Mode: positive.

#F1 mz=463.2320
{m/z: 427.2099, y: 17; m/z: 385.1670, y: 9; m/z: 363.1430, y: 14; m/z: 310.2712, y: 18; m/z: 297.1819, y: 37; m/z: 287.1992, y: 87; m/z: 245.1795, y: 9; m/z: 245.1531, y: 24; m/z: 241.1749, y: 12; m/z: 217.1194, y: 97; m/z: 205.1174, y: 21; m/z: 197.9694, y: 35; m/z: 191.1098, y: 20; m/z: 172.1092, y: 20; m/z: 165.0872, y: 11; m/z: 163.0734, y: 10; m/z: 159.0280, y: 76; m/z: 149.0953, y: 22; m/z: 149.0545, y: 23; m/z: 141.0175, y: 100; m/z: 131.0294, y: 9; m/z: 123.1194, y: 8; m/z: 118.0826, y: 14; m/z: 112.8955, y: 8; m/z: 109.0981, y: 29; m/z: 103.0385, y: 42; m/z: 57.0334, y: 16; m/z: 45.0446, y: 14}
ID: Ion formula probably C25H35O8+. Confidence 0.60. Retention 855 s.
Peak assignments: m/z 57.0334 C3H5O+ | m/z 103.0385 C4H7O3+ | m/z 141.0175 C6H5O4+ | m/z 149.0953 C10H13O+ | m/z 159.0280 C6H7O5+ | m/z 245.1531 C16H21O2+ | m/z 287.1992 C19H27O2+ | m/z 363.1430 C19H23O7+ | m/z 385.1670 C22H25O6+ (C3H10O2 lost) | m/z 427.2099 C25H31O6+ (2 H2O lost)

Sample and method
Organism or sample type: Homo sapiens
Acquired on: 6545 Q-TOF LC/MS
Study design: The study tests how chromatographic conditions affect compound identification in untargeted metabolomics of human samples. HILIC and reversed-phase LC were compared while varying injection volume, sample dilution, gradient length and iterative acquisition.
Dose: 10 uL injection
Dataset: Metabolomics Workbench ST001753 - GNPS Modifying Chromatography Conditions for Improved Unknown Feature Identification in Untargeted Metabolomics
